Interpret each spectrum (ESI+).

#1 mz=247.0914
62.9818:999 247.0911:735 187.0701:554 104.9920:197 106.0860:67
Neutral losses: C2H4O2 to 187.0701. By mass alone: 106.0860 C4H12NO2+. RT 159 s.

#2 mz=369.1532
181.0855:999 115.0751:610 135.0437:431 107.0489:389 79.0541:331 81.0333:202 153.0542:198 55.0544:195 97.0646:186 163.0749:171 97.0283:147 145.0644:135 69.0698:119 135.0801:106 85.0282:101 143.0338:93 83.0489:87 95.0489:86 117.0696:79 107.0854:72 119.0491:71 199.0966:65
Ion C18H25O8+, likely [M+H]+ of C18H24O8; structure open. RT 158 s.
Assigned peaks: 199.0966 = C10H15O4+; 181.0855 = C10H13O3+; 163.0749 = C10H11O2+; 153.0542 = C8H9O3+; 145.0644 = C10H9O+; 143.0338 = C6H7O4+; 135.0801 = C9H11O+; 135.0437 = C8H7O2+; 119.0491 = C8H7O+; 117.0696 = C9H9+; 115.0751 = C6H11O2+; 107.0854 = C8H11+; 107.0489 = C7H7O+; 97.0646 = C6H9O+; 97.0283 = C5H5O2+; 95.0489 = C6H7O+; 85.0282 = C4H5O2+; 83.0489 = C5H7O+; 81.0333 = C5H5O+; 79.0541 = C6H7+; 69.0698 = C5H9+; 55.0544 = C4H7+

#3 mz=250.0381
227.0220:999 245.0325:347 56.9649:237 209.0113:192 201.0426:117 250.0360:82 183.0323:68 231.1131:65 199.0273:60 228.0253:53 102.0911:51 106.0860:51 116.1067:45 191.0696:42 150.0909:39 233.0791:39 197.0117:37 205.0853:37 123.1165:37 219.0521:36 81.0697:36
No confident match or formula. RT 159 s.

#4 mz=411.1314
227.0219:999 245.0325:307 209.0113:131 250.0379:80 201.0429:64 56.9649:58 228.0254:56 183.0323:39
Unknown. RT 160 s.

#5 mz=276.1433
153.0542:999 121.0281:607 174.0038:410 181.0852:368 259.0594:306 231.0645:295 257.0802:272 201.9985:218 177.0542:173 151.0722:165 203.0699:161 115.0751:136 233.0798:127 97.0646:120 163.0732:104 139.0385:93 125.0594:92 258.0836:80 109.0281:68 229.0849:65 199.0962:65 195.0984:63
Ion C12H22NO6+, likely [M+NH4]+ of C12H18O6; structure open. Some main peaks are unassigned, so the spectrum may be mixed. RT 160 s.

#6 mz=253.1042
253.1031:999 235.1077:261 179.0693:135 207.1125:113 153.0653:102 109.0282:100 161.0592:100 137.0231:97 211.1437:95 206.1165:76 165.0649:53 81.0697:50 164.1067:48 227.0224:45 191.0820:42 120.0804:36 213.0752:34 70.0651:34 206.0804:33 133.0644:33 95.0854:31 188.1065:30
By mass alone: 120.0804 C8H10N+, 95.0854 C7H11+, 81.0697 C6H9+, 70.0651 C4H8N+. RT 165 s.

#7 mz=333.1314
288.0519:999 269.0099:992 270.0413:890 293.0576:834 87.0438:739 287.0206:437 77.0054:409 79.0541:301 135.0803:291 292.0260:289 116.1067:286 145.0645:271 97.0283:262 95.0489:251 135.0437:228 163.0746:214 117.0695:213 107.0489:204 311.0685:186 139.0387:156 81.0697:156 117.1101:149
By mass alone: 139.0387 C7H7O3+, 135.0803 C9H11O+, 117.0695 C9H9+, 116.1067 C6H14NO+, 107.0489 C7H7O+, 97.0283 C5H5O2+, 95.0489 C6H7O+, 87.0438 C4H7O2+, 81.0697 C6H9+, 79.0541 C6H7+. RT 163 s.

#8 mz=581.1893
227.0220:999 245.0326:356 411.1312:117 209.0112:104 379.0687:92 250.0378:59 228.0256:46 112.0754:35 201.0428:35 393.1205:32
Tentative formulas, best first: C25H33N4O10S+ (score 0.08, explains 97%). RT 159 s.

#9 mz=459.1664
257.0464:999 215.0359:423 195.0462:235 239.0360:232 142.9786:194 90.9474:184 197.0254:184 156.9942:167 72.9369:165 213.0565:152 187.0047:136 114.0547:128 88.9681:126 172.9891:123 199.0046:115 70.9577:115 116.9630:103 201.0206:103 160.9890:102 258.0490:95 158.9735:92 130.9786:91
Reads as iron adduct ion (FeC17H38NO7Cl+). RT 161 s.

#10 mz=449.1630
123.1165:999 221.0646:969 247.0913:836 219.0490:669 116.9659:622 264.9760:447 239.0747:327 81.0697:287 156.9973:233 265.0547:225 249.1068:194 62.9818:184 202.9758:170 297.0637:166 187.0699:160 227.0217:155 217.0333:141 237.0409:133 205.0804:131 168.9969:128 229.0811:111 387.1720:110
By mass alone: 123.1165 C9H15+, 81.0697 C6H9+. RT 161 s.

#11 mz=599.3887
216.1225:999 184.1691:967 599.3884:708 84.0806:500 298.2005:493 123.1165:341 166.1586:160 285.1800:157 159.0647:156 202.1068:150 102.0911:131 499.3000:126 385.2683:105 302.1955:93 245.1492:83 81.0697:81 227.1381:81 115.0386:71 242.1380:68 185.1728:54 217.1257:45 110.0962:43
Ion formula probably C31H55N2O9+. RT 162 s.
Assigned peaks: 599.3884 = precursor; 499.3000 = C25H43N2O8+; 385.2683 = C20H37N2O5+; 302.1955 = C15H28NO5+; 298.2005 = C16H28NO4+; 285.1800 = C14H25N2O4+; 245.1492 = C11H21N2O4+; 242.1380 = C12H20NO4+; 227.1381 = C11H19N2O3+; 216.1225 = C10H18NO4+; 202.1068 = C9H16NO4+; 184.1691 = C11H22NO+; 166.1586 = C11H20N+; 159.0647 = C7H11O4+; 123.1165 = C9H15+; 115.0386 = C5H7O3+; 110.0962 = C7H12N+; 102.0911 = C5H12NO+; 84.0806 = C5H10N+; 81.0697 = C6H9+

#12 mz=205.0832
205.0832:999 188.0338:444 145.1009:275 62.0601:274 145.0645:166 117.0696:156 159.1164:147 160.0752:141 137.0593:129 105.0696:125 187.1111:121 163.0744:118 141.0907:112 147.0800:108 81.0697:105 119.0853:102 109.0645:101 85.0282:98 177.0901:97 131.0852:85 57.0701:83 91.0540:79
Ion formula probably C10H14NaO3+. This scan alone may not settle the call. RT 157 s.
Assigned peaks: 205.0832 = precursor; 163.0744 = C10H11O2+ (loss of H3NaO); 147.0800 = C10H11O+ (loss of H3NaO2); 145.0645 = C10H9O+ (loss of H5NaO2); 141.0907 = C8H13O2+ (loss of C2HNaO); 137.0593 = C8H9O2+ (loss of C2H5NaO); 131.0852 = C10H11+ (loss of H3NaO3); 119.0853 = C9H11+ (loss of CH3NaO3); 117.0696 = C9H9+ (loss of CH5NaO3); 109.0645 = C7H9O+ (loss of C3H5NaO2); 105.0696 = C8H9+; 91.0540 = C7H7+; 85.0282 = C4H5O2+; 81.0697 = C6H9+; 57.0701 = C4H9+

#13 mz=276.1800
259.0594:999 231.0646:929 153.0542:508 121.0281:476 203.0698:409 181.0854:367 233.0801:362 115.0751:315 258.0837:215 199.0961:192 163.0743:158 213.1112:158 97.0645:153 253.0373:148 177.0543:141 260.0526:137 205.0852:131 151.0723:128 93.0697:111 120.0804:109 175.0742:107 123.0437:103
Ion formula probably C13H26NO5+. Another ion of the same compound would help confirm this. Some main peaks are unassigned, so the spectrum may be mixed. RT 167 s.

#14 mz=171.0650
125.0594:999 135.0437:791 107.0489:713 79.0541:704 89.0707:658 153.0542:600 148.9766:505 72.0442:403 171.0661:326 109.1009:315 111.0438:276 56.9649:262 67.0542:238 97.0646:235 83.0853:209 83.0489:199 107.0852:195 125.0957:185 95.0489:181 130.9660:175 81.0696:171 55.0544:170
Ion C8H11O4+, likely [M+H]+ of C8H10O4; structure open. RT 162 s.
Assigned peaks: 171.0661 = precursor; 153.0542 = C8H9O3+ (loss of H2O); 135.0437 = C8H7O2+ (loss of 2 H2O); 125.0594 = C7H9O2+ (loss of CH2O2); 111.0438 = C6H7O2+ (loss of C2H4O2); 107.0489 = C7H7O+ (loss of CH2O2 + H2O); 97.0646 = C6H9O+ (loss of C2H2O3); 95.0489 = C6H7O+ (loss of C2H4O3); 83.0853 = C6H11+ (loss of C2O4); 83.0489 = C5H7O+ (loss of C3H4O3); 81.0696 = C6H9+ (loss of C2H2O4); 79.0541 = C6H7+ (loss of C2H4O4); 67.0542 = C5H7+; 55.0544 = C4H7+

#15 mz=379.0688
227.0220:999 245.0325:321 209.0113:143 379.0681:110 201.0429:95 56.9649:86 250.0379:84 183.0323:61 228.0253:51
Reads as metal adduct ion. RT 159 s.

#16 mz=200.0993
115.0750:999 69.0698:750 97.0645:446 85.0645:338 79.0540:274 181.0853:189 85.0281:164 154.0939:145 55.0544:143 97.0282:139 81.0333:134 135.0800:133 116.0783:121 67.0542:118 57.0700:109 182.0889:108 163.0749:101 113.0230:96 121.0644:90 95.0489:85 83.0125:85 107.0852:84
Ion C10H15O4+, likely [M+H]+ of C10H14O4; structure open. The selected precursor is its M+1 isotope peak. RT 162 s.

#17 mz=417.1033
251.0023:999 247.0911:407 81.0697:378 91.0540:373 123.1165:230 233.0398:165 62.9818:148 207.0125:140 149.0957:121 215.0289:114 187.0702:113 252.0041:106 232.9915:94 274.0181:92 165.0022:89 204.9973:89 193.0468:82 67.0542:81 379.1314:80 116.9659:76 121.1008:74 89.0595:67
By mass alone: 149.0957 C10H13O+, 123.1165 C9H15+, 121.1008 C9H13+, 91.0540 C7H7+, 89.0595 C4H9O2+, 81.0697 C6H9+, 67.0542 C5H7+. RT 162 s.

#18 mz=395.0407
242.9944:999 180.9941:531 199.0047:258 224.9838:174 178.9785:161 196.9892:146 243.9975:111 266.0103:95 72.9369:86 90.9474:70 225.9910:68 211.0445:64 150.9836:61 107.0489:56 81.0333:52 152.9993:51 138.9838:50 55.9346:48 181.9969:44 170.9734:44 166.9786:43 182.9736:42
Reads as iron adduct ion (FeC16H19O8+). RT 158 s.

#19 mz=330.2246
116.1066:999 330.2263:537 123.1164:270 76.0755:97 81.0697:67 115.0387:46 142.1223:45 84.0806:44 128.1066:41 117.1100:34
By mass alone: 123.1164 C9H15+, 116.1066 C6H14NO+, 81.0697 C6H9+, 76.0755 C3H10NO+. RT 163 s.

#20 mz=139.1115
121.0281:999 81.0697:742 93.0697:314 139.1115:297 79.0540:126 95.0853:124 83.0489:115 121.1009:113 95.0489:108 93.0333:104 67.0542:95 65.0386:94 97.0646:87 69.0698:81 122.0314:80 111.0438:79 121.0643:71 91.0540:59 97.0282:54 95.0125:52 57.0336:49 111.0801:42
Ion C9H15O+, likely [M+H]+ of C9H14O; structure open. RT 159 s.
Assigned peaks: 139.1115 = precursor; 121.1009 = C9H13+ (loss of H2O); 111.0801 = C7H11O+ (loss of C2H4); 97.0646 = C6H9O+ (loss of C3H6); 95.0853 = C7H11+ (loss of C2H4O); 95.0489 = C6H7O+ (loss of C3H8); 93.0697 = C7H9+ (loss of C2H6O); 91.0540 = C7H7+ (loss of C2H8O); 83.0489 = C5H7O+ (loss of C4H8); 81.0697 = C6H9+ (loss of C3H6O); 79.0540 = C6H7+ (loss of C3H8O); 69.0698 = C5H9+ (loss of C4H6O); 67.0542 = C5H7+ (loss of C4H8O); 65.0386 = C5H5+ (loss of C4H10O); 57.0336 = C3H5O+ (loss of C6H10)

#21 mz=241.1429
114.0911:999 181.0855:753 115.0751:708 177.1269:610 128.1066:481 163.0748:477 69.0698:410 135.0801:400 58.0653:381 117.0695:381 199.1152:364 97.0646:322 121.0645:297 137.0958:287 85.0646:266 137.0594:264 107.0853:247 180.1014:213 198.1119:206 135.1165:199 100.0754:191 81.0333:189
Ion C13H21O4+, likely [M+H]+ of C13H20O4; structure open. RT 167 s.
Assigned peaks: 181.0855 = C10H13O3+ (loss of C3H8O); 177.1269 = C12H17O+ (loss of CH2O2 + H2O); 163.0748 = C10H11O2+ (loss of C3H10O2); 137.0958 = C9H13O+; 137.0594 = C8H9O2+; 135.1165 = C10H15+; 135.0801 = C9H11O+; 121.0645 = C8H9O+; 117.0695 = C9H9+; 115.0751 = C6H11O2+; 107.0853 = C8H11+; 97.0646 = C6H9O+; 85.0646 = C5H9O+; 81.0333 = C5H5O+; 69.0698 = C5H9+

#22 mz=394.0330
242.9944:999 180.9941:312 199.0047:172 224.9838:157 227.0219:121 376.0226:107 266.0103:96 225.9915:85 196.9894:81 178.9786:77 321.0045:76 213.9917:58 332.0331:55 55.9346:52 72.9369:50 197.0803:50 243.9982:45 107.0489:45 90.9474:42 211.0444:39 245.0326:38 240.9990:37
Tentative formulas, best first: C15H12N3O8S+ (score 0.83, explains 81%). If right, neutral C15H11N3O8S, [M+H]+. Assuming C15H12N3O8S+: fragments: 376.0226 C15H10N3O7S+, 332.0331 C14H10N3O5S+, 266.0103 C11H8NO5S+, 242.9944 C9H7O6S+, 225.9915 C7H4N3O4S+, 224.9838 C9H5O5S+, 213.9917 C6H4N3O4S+, 199.0047 C8H7O4S+, 196.9894 C8H5O4S+, 180.9941 C8H5O3S+, 107.0489 C7H7O+. Neutral losses: H2O to 376.0226. RT 160 s.

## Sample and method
Organism or sample type: Alternaria
Acquired on: Q Exactive
Preparation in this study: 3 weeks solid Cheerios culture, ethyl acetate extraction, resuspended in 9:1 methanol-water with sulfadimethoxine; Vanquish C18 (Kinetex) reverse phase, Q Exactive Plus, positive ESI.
Extract: ethyl acetate
Method: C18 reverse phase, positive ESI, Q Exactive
Time: 3 weeks
Material: fungal culture extract
Dataset: Chemical and Genetic Fungal Diversity
